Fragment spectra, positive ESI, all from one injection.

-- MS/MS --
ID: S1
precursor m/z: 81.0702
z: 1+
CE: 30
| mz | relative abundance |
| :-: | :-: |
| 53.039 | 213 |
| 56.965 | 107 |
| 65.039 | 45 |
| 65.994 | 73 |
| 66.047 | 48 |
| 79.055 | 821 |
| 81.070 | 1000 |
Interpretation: Mass differences fit C2H4 to 53.039. Fragments: 65.039 C5H5+, 53.039 C4H5+. Tentative composition C6H9+. May be an in-source fragment. Eluted at 128 s.

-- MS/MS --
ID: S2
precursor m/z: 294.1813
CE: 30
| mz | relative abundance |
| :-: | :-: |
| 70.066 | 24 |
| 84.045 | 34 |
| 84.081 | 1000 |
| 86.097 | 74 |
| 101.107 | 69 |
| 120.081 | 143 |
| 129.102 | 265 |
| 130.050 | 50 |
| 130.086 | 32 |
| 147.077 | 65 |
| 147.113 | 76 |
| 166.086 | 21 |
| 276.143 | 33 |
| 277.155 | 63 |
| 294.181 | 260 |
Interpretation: [M+H]+ of C15H23N3O3; a weak lead is Lysylphenylalanine, NCCCCC(N)C(=O)NC(Cc1ccccc1)C(=O)O or something close to it. Class: Carboxylic acids and derivatives. (p = 0.57). Eluted at 126 s.
Ranked candidates for C15H23N3O3 [M+H]+: Lysylphenylalanine, NCCCCC(N)C(=O)NC(Cc1ccccc1)C(=O)O 0.57; phenylalanyllysine, NCCCCC(NC(=O)C(N)Cc1ccccc1)C(=O)O 0.06; something else 0.37

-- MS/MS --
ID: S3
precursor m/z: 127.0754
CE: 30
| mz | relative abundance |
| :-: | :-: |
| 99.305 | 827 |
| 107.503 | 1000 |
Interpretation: Tentative composition C7H11O2+. May be an in-source fragment. Some main peaks are unassigned, so the spectrum may be mixed. The spectrum may be mixed. Eluted at 127 s.

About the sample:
MS platform: Thermo Scientific Q Exactive Plus
MassIVE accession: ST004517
